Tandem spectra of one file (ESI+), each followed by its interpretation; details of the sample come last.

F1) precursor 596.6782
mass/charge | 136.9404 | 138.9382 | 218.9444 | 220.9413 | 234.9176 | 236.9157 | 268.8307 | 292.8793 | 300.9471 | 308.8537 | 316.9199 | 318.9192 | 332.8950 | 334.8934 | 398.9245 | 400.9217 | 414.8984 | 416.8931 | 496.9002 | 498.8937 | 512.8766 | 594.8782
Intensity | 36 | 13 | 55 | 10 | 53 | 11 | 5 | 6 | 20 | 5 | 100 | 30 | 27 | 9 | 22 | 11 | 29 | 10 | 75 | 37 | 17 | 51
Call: Likely inorganic or metal-containing ion. Elutes at 24 s.

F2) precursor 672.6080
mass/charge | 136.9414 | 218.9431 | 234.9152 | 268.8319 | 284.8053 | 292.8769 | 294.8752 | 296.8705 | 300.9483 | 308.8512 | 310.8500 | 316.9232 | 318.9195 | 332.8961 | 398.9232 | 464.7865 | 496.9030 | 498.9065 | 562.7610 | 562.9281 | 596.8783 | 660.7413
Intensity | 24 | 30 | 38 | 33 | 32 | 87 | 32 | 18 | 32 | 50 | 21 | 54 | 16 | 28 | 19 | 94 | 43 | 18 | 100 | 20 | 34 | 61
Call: Likely inorganic or metal-containing ion. Elutes at 24 s.

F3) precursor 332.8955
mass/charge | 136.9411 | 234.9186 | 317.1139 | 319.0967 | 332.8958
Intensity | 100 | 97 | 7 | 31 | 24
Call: Likely inorganic or metal-containing ion. Elutes at 26 s.

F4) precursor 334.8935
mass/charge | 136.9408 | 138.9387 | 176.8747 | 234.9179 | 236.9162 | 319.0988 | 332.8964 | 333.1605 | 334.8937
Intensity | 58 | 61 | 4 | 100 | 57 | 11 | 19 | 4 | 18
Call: Likely inorganic or metal-containing ion. Elutes at 26 s.

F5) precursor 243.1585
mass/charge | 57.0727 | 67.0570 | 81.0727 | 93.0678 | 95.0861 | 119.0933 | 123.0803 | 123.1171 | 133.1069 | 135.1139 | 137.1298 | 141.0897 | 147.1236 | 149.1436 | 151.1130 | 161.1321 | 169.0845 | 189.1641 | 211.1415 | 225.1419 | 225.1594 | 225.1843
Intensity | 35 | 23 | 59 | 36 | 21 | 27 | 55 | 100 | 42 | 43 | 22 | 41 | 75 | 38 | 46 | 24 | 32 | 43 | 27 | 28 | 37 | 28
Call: Tentative composition C13H23O4+. Some main peaks are unassigned, so the spectrum may be mixed. Elutes at 31 s.

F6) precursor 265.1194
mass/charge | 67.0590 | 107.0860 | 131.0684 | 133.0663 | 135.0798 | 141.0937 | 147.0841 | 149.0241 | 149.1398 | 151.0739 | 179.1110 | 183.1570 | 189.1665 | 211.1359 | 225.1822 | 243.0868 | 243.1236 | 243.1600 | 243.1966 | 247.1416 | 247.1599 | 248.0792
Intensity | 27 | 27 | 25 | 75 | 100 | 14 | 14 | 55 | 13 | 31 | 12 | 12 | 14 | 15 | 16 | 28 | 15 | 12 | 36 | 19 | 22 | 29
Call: Small ions: 149.1398 C5H17N4O+, 107.0860 C8H11+. Elutes at 31 s.

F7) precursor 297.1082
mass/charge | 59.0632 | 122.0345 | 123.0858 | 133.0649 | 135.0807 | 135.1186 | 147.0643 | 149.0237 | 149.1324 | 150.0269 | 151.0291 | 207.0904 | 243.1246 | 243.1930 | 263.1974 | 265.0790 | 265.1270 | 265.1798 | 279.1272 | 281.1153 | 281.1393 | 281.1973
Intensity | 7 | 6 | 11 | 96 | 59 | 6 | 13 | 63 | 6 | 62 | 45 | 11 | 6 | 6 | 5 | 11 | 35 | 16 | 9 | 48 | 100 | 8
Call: Small ions: 122.0345 C5H4N3O+. Elutes at 31 s.

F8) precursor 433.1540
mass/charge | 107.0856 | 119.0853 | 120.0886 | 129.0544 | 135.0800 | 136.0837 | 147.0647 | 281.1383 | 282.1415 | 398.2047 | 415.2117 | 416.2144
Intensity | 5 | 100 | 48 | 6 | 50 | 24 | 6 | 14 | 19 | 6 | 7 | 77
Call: Small ions: 119.0853 C9H11+, 107.0856 C8H11+. Elutes at 33 s.

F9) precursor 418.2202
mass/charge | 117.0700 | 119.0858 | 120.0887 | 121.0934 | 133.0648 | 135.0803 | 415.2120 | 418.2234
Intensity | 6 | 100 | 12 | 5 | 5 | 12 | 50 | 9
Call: Small ions: 119.0858 C9H11+, 117.0700 C9H9+. Elutes at 36 s.

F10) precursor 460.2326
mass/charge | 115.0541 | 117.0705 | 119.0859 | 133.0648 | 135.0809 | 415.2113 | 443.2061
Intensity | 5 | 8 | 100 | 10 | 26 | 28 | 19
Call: Neutral losses: CH3NO to 415.2113. Candidate ion formulas, none certain: C25H34NO7+, score 0.66. Top candidate: [M+NH4]+ of C25H30O7. Under C25H34NO7+: assigned ions: 443.2061 C25H31O7+, 415.2113 C24H31O6+, 135.0809 C9H11O+, 133.0648 C9H9O+, 119.0859 C9H11+, 117.0705 C9H9+, 115.0541 C9H7+. Elutes at 47 s.

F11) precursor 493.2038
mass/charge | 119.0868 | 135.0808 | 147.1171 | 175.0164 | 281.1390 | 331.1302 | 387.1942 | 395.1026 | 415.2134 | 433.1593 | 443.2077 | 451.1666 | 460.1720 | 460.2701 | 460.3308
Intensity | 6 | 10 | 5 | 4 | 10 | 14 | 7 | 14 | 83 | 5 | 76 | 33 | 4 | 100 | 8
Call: Small ions: 147.1171 C11H15+, 119.0868 C9H11+. Elutes at 47 s.

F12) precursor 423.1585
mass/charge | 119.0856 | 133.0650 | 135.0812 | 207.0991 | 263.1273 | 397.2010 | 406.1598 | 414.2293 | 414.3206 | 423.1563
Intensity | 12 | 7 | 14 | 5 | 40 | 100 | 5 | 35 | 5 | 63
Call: Small ions: 135.0812 C9H11O+, 119.0856 C9H11+. Elutes at 51 s.

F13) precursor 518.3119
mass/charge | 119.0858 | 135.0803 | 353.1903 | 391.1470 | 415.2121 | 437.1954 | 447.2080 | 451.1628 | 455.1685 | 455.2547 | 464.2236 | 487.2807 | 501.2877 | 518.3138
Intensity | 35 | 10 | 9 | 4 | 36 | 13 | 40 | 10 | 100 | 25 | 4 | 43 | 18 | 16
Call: Neutral losses: NH3 to 501.2877. Small ions: 119.0858 C9H11+. Elutes at 53 s.

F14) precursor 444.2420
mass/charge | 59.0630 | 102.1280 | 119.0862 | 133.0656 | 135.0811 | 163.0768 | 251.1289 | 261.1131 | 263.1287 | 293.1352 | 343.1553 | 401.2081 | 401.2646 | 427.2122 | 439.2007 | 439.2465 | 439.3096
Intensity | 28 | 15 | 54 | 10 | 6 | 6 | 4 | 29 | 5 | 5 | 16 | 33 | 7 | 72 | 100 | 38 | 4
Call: Small ions: 135.0811 C9H11O+, 119.0862 C9H11+, 102.1280 C6H16N+. Elutes at 57 s.

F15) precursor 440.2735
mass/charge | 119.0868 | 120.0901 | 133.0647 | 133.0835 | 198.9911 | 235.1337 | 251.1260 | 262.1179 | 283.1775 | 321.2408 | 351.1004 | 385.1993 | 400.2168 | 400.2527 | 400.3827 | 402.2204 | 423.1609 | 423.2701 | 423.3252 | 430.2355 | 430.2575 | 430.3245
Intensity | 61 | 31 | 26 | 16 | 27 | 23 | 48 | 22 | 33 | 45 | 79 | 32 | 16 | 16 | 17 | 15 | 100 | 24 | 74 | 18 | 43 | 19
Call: Small ions: 119.0868 C9H11+. Elutes at 62 s.

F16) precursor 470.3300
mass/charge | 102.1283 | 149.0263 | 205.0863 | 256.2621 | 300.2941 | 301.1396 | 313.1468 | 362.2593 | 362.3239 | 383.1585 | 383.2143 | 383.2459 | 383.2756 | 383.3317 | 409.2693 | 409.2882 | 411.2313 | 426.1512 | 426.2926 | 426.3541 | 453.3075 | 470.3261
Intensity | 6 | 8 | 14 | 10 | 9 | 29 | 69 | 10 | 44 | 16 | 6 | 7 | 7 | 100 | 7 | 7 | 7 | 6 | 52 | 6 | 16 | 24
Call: Neutral losses: NH3 to 453.3075. Small ions: 102.1283 C6H16N+. Elutes at 65 s.

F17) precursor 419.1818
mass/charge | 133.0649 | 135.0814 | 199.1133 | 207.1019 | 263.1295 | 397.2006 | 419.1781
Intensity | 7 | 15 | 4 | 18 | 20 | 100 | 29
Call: Tentative composition C24H28NaO5+. Some main peaks are unassigned, so the spectrum may be mixed. Elutes at 72 s.

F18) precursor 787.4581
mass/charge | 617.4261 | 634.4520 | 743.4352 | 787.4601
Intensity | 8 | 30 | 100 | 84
assignment | C33H61O10+ | - | C37H68KO12+ (C2H4O lost) | C39H72KO13+ precursor
Call: Tentative composition C39H72KO13+. This ion alone may not settle the call. Elutes at 73 s.

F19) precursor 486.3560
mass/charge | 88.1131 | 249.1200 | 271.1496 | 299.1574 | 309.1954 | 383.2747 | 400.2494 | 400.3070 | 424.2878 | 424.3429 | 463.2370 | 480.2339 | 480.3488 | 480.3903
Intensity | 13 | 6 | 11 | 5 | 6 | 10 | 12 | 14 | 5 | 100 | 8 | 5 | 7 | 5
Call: Tentative composition C30H48NO4+. Elutes at 75 s.

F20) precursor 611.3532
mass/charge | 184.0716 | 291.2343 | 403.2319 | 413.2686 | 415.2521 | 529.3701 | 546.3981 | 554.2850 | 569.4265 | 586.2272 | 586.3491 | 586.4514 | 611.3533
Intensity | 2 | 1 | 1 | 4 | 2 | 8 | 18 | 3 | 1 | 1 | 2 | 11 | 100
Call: Tentative composition C31H56KO9+. This ion alone may not settle the call. Elutes at 78 s.

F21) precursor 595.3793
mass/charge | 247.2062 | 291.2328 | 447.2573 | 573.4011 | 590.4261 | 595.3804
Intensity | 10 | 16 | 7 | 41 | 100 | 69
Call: Ion formula C31H56NaO9+; adduct and structure open. This ion alone may not settle the call. Some main peaks are unassigned, so the spectrum may be mixed. Elutes at 81 s.

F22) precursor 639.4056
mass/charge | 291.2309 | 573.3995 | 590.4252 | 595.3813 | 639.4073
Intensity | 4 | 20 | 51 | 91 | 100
assignment | C17H32NaO2+ | - | - | C31H56NaO9+ (C2H4O lost) | C33H60NaO10+ precursor
Call: Tentatively Nonoxynol-9, CCCCCCCCCc1ccc(OCCOCCOCCOCCOCCOCCOCCOCCOCCO)cc1 (C33H60O10, [M+Na]+). This ion alone may not settle the call. Elutes at 81 s.

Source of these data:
Organism: Mus musculus
Time: 1 year old
Material: retinal tissue
Method: QTOF positive mode
Sex: male
Title: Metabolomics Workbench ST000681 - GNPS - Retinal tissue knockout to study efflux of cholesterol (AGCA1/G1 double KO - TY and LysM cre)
